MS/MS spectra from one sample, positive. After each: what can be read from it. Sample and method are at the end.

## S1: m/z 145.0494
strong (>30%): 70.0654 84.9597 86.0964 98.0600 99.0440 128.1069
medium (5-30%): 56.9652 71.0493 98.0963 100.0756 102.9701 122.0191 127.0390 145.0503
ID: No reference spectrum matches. No confident formula. Precursor loses H2O to 127.0390, CH2O2 to 99.0440, C2H2O3 to 71.0493. Low-mass fragments fit 127.0390 C6H7O3+, 71.0493 C4H7O+. Observed at 0.4 min.

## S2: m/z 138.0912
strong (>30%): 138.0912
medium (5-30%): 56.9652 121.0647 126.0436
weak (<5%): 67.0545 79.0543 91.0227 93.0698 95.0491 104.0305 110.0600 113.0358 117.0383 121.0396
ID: Composition C8H12NO+; not identified further. A better scan would help confirm this. Observed at 0.5 min.

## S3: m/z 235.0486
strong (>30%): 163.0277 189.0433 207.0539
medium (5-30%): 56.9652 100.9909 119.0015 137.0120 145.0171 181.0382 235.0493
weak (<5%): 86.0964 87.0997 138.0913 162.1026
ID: Likely metal adduct ion. Observed at 0.4 min.

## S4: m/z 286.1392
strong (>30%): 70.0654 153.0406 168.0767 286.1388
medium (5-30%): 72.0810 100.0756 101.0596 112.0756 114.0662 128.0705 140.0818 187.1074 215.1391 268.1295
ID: Tentative composition C12H20N3O5+. Observed at 0.4 min.
Peak assignments: 286.1388 precursor; 268.1295 C12H18N3O4+ (H2O lost); 215.1391 C10H19N2O3+ (C2HNO2 lost); 187.1074 C8H15N2O3+ (C4H5NO2 lost); 168.0767 C7H10N3O2+; 140.0818 C6H10N3O+; 128.0705 C6H10NO2+; 114.0662 C4H8N3O+; 112.0756 C6H10NO+; 101.0596 C5H9O2+; 100.0756 C5H10NO+; 72.0810 C4H10N+; 70.0654 C4H8N+

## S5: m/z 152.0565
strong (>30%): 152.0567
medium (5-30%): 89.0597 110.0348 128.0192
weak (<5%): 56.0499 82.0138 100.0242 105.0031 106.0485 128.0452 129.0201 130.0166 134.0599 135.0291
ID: Composition C5H6N5O+; not identified further. Observed at 0.3 min.

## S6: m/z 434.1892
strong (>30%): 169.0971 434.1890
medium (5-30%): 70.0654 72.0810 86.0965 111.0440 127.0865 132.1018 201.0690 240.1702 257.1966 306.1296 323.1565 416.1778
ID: Ion C17H32N5O4S2+, likely [M+H]+ of C17H31N5O4S2; structure open. Observed at 0.4 min.
Peak assignments: 434.1890 precursor; 416.1778 C17H30N5O3S2+ (H2O lost); 323.1565 C12H27N4O2S2+; 306.1296 C12H24N3O2S2+; 257.1966 C12H25N4O2+; 240.1702 C12H22N3O2+; 169.0971 C8H13N2O2+; 132.1018 C6H14NO2+; 127.0865 C6H11N2O+; 111.0440 C6H7O2+; 86.0965 C5H12N+; 72.0810 C4H10N+; 70.0654 C4H8N+

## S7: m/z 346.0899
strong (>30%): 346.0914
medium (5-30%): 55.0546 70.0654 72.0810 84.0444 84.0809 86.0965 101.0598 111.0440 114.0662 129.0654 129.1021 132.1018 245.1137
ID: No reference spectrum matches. Ranked ion formulas (unconfirmed): C11H17N5O6P+ (91% of fragment height). Low-mass fragments fit 129.0654 C5H9N2O2+, 101.0598 C5H9O2+, 86.0965 C5H12N+, 84.0809 C5H10N+, 84.0444 C4H6NO+, 72.0810 C4H10N+, 70.0654 C4H8N+, 55.0546 C4H7+. Observed at 0.3 min.

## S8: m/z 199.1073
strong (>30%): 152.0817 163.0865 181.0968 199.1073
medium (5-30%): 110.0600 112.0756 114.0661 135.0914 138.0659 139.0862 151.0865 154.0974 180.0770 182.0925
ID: Ion C9H15N2O3+, likely [M+H]+ of C9H14N2O3; structure open. Observed at 0.4 min.
Peak assignments: 199.1073 precursor; 181.0968 C9H13N2O2+ (H2O lost); 163.0865 C9H11N2O+ (2 H2O lost); 151.0865 C8H11N2O+ (CH4O2 lost); 139.0862 C7H11N2O+ (C2H4O2 lost); 135.0914 C8H11N2+ (CH2O2 + H2O lost); 112.0756 C6H10NO+ (C3H5NO2 lost); 110.0600 C6H8NO+ (C3H7NO2 lost)

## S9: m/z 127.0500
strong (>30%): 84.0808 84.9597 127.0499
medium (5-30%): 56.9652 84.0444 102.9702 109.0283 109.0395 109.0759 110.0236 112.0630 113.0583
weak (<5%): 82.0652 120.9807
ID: Composition C5H7N2O2+; not identified further. Observed at 0.4 min.

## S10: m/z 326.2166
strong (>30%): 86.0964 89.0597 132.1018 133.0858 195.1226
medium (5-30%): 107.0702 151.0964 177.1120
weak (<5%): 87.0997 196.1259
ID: Tentative composition C14H32NO7+. Another ion of the same compound would help confirm this. Observed at 0.4 min.
Peak assignments: 195.1226 C8H19O5+; 177.1120 C8H17O4+; 151.0964 C6H15O4+; 132.1018 C6H14NO2+; 107.0702 C4H11O3+; 89.0597 C4H9O2+; 86.0964 C5H12N+

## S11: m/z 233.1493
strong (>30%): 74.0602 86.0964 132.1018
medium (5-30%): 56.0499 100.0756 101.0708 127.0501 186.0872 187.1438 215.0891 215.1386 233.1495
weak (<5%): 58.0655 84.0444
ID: Ion C10H21N2O4+, likely [M+H]+ of C10H20N2O4; structure open. Class: Carboxylic acids and derivatives. Observed at 0.5 min.
Candidates for C10H20N2O4 [M+H]+, with the chance of each: Threonylleucine, CC(C)CC(NC(=O)C(N)C(C)O)C(=O)O: 0.30; Thr-Ile, CCC(C)C(NC(=O)C(N)C(C)O)C(=O)O: 0.10; not listed: 0.60
Peak assignments: 233.1495 precursor; 215.1386 C10H19N2O3+ (H2O lost); 187.1438 C9H19N2O2+ (CH2O2 lost); 132.1018 C6H14NO2+; 127.0501 C5H7N2O2+; 101.0708 C4H9N2O+; 100.0756 C5H10NO+; 86.0964 C5H12N+; 74.0602 C3H8NO+; 56.0499 C3H6N+

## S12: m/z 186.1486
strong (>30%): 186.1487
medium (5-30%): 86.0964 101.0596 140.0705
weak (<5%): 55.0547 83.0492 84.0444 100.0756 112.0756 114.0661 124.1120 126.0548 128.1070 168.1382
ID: [M+H]+ of C10H19NO2; best candidate, uncertain: 5-piperidin-1-ylpentanoic acid, O=C(O)CCCCN1CCCCC1. Observed at 0.4 min.
Candidates for C10H19NO2 [M+H]+, with the chance of each: 5-piperidin-1-ylpentanoic acid, O=C(O)CCCCN1CCCCC1: 0.65; not listed: 0.35
Peak assignments: 186.1487 precursor; 168.1382 C10H18NO+ (H2O lost); 128.1070 C7H14NO+ (C3H6O lost); 124.1120 C8H14N+ (C2H6O2 lost); 112.0756 C6H10NO+ (C4H10O lost); 101.0596 C5H9O2+ (C5H11N lost); 100.0756 C5H10NO+ (C5H10O lost); 86.0964 C5H12N+; 84.0444 C4H6NO+; 83.0492 C5H7O+; 55.0547 C4H7+

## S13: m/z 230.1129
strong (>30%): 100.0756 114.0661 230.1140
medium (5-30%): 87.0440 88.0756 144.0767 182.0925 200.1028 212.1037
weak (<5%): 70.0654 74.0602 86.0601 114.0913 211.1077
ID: Tentative composition C9H16N3O4+. A better scan would help confirm this. Observed at 0.4 min.
Peak assignments: 230.1140 precursor; 212.1037 C9H14N3O3+ (H2O lost); 200.1028 C8H14N3O3+ (CH2O lost); 182.0925 C8H12N3O2+ (CH4O2 lost); 144.0767 C5H10N3O2+ (C4H6O2 lost); 114.0913 C6H12NO+; 114.0661 C4H8N3O+; 100.0756 C5H10NO+; 88.0756 C4H10NO+; 87.0440 C4H7O2+; 86.0601 C4H8NO+; 74.0602 C3H8NO+; 70.0654 C4H8N+

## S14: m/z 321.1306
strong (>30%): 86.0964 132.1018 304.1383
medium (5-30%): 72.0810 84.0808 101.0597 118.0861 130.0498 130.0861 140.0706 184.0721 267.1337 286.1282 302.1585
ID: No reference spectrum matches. No confident formula. Low-mass fragments fit 130.0498 C5H8NO3+, 118.0861 C5H12NO2+, 86.0964 C5H12N+, 84.0808 C5H10N+, 72.0810 C4H10N+. Observed at 0.3 min.

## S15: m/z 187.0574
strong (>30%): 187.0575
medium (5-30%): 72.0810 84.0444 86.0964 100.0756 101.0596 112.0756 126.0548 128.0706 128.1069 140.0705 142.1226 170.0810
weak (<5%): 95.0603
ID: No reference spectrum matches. No confident formula. Low-mass fragments fit 95.0603 C5H7N2+, 84.0444 C4H6NO+. Observed at 0.4 min.

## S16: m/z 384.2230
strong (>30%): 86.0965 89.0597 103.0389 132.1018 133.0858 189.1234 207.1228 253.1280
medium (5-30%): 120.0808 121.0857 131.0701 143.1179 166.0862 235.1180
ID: Tentative composition C17H30N5O5+. Another ion of the same compound would help confirm this. Observed at 0.4 min.
Peak assignments: 253.1280 C11H17N4O3+; 235.1180 C11H15N4O2+; 189.1234 C8H17N2O3+; 166.0862 C9H12NO2+; 143.1179 C7H15N2O+; 132.1018 C6H14NO2+; 131.0701 C6H11O3+; 121.0857 C5H13O3+; 120.0808 C8H10N+; 103.0389 C4H7O3+; 86.0965 C5H12N+

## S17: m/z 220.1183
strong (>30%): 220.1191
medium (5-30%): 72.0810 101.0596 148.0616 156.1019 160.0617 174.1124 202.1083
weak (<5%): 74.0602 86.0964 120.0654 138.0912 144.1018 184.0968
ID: [M+H]+ of C10H13N5O; probably Zeatin, CC(=CCNc1nc[nH]c2ncnc1-2)CO or a near isomer. Observed at 0.3 min.
Candidates for C10H13N5O [M+H]+, with the chance of each: Zeatin, CC(=CCNc1nc[nH]c2ncnc1-2)CO: 0.48; [1-(7H-purin-6-yl)pyrrolidin-2-yl]methanol, OCC1CCCN1c1ncnc2nc[nH]c12: 0.22; 1-(7H-purin-6-yl)piperidin-4-ol, OC1CCN(c2ncnc3nc[nH]c23)CC1: 0.06; not listed: 0.24
Peak assignments: 220.1191 precursor; 202.1083 C10H12N5+ (H2O lost); 160.0617 C7H6N5+ (C3H8O lost); 148.0616 C6H6N5+ (C4H8O lost); 138.0912 C8H12NO+ (C2H2N4 lost); 74.0602 C3H8NO+; 72.0810 C4H10N+

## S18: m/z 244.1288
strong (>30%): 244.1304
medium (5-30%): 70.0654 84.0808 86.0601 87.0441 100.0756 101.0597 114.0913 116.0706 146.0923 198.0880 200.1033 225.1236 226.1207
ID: Tentative composition C10H18N3O4+. A better scan would help confirm this. Observed at 0.4 min.
Peak assignments: 244.1304 precursor; 200.1033 C8H14N3O3+ (C2H4O lost); 198.0880 C8H12N3O3+ (C2H6O lost); 146.0923 C5H12N3O2+ (C5H6O2 lost); 116.0706 C5H10NO2+; 114.0913 C6H12NO+; 101.0597 C5H9O2+; 100.0756 C5H10NO+; 87.0441 C4H7O2+; 86.0601 C4H8NO+; 84.0808 C5H10N+; 70.0654 C4H8N+

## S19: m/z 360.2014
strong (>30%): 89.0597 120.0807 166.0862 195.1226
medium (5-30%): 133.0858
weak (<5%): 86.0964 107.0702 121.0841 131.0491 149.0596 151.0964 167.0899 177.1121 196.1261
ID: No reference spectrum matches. Ranked ion formulas (unconfirmed): C17H30NO7+ (89% of fragment height). Assuming C17H30NO7+: main product ions: 195.1226 C8H19O5+, 177.1121 C8H17O4+, 166.0862 C9H12NO2+, 89.0597 C4H9O2+. Observed at 0.5 min.

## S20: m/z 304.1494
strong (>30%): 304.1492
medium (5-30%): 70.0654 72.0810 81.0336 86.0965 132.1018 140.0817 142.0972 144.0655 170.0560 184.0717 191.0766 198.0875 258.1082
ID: Tentative composition C12H22N3O6+. Observed at 0.4 min.
Peak assignments: 304.1492 precursor; 258.1082 C10H16N3O5+ (C2H6O lost); 198.0875 C8H12N3O3+; 184.0717 C7H10N3O3+; 170.0560 C6H8N3O3+; 144.0655 C6H10NO3+; 142.0972 C6H12N3O+; 140.0817 C6H10N3O+; 132.1018 C6H14NO2+; 86.0965 C5H12N+; 81.0336 C5H5O+; 72.0810 C4H10N+; 70.0654 C4H8N+

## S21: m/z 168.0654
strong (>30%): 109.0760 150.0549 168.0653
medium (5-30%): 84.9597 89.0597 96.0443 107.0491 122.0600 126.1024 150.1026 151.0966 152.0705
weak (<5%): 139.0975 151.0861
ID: Composition C8H10NO3+; not identified further. Observed at 0.4 min.

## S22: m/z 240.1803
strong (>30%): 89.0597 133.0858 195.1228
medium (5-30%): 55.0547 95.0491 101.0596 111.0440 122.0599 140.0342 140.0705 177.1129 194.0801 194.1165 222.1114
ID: Tentative composition C10H26NO5+. Observed at 0.5 min.
Candidates for C10H22O5 [M+NH4]+, with the chance of each: 3,6,9,12-Tetraoxatetradecan-1-ol, CCOCCOCCOCCOCCO: 0.11; not listed: 0.89
Peak assignments: 195.1228 C8H19O5+ (C2H7N lost); 177.1129 C8H17O4+ (C2H9NO lost); 111.0440 C6H7O2+; 101.0596 C5H9O2+; 95.0491 C6H7O+; 89.0597 C4H9O2+; 55.0547 C4H7+

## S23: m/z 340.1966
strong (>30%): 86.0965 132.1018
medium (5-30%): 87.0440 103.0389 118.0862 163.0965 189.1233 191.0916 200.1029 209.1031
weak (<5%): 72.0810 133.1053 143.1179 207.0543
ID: Tentative composition C14H30NO8+. Observed at 0.4 min.
Peak assignments: 191.0916 C8H15O5+; 163.0965 C7H15O4+; 132.1018 C6H14NO2+; 118.0862 C5H12NO2+; 103.0389 C4H7O3+; 87.0440 C4H7O2+; 86.0965 C5H12N+

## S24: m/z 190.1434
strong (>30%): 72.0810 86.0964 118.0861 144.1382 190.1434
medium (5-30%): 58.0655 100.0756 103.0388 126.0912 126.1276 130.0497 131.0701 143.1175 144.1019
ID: Ion C9H20NO3+, likely [M+H]+ of C9H19NO3; structure open. A better scan would help confirm this. Observed at 0.4 min.
Peak assignments: 190.1434 precursor; 144.1382 C8H18NO+ (CH2O2 lost); 144.1019 C7H14NO2+ (C2H6O lost); 131.0701 C6H11O3+ (C3H9N lost); 126.1276 C8H16N+ (CH2O2 + H2O lost); 126.0912 C7H12NO+ (C2H8O2 lost); 118.0861 C5H12NO2+ (C4H8O lost); 103.0388 C4H7O3+ (C5H13N lost); 100.0756 C5H10NO+ (C4H10O2 lost); 86.0964 C5H12N+; 72.0810 C4H10N+; 58.0655 C3H8N+

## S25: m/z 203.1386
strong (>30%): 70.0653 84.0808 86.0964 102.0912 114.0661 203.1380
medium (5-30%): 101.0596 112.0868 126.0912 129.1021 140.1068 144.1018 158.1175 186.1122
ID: Ion C9H19N2O3+, likely [M+H]+ of C9H18N2O3; structure open. Observed at 0.4 min.
Peak assignments: 203.1380 precursor; 186.1122 C9H16NO3+ (NH3 lost); 158.1175 C8H16NO2+ (CH3NO lost); 144.1018 C7H14NO2+ (C2H5NO lost); 140.1068 C8H14NO+ (CH5NO2 lost); 129.1021 C6H13N2O+ (C3H6O2 lost); 126.0912 C7H12NO+ (C2H7NO2 lost); 102.0912 C5H12NO+; 101.0596 C5H9O2+; 86.0964 C5H12N+; 84.0808 C5H10N+; 70.0653 C4H8N+

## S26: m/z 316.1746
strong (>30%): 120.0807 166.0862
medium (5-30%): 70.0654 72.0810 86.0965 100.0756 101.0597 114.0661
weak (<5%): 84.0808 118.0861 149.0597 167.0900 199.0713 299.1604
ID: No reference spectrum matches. Ranked ion formulas (unconfirmed): C15H26NO6+ (77% of fragment height). Low-mass fragments fit 120.0807 C8H10N+, 86.0965 C5H12N+, 72.0810 C4H10N+, 70.0654 C4H8N+. Observed at 0.4 min.

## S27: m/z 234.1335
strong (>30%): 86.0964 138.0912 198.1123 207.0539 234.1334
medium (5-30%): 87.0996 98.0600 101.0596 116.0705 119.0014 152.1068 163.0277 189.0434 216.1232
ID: Tentative composition C10H20NO5+. Observed at 0.4 min.
Peak assignments: 234.1334 precursor; 216.1232 C10H18NO4+ (H2O lost); 198.1123 C10H16NO3+ (2 H2O lost); 152.1068 C9H14NO+ (CH6O4 lost); 138.0912 C8H12NO+ (C2H8O4 lost); 116.0705 C5H10NO2+; 101.0596 C5H9O2+; 98.0600 C5H8NO+; 86.0964 C5H12N+

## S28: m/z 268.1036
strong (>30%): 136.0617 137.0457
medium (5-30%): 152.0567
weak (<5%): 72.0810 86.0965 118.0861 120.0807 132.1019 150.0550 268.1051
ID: [M+H]+ of C10H13N5O4, probably Adenosine, Nc1ncnc2c1ncn2C1OC(CO)C(O)C1O. Class: Purine nucleosides. Observed at 0.4 min.
Candidates for C10H13N5O4 [M+H]+, with the chance of each: Adenosine, Nc1ncnc2c1ncn2C1OC(CO)C(O)C1O: 0.79; not listed: 0.21
Peak assignments: 268.1051 precursor; 152.0567 C5H6N5O+; 137.0457 C5H5N4O+; 136.0617 C5H6N5+ protonated adenine

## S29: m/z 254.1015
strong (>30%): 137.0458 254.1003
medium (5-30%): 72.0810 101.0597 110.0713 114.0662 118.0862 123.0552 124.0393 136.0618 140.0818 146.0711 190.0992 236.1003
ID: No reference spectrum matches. No confident formula. Low-mass fragments fit 124.0393 C6H6NO2+, 118.0862 C5H12NO2+, 101.0597 C5H9O2+, 72.0810 C4H10N+. Observed at 0.3 min.

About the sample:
Organism: Homo sapiens
Mass spectrometer: Q Exactive
Study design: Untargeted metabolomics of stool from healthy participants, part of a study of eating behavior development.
Sample: material: stool; clinical group: healthy; method: C18 RP-UHPLC, Q Exactive, positive mode; extract: ethanol-water (9:1)
Dataset: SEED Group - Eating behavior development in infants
Tags: Metabolomics
Accession: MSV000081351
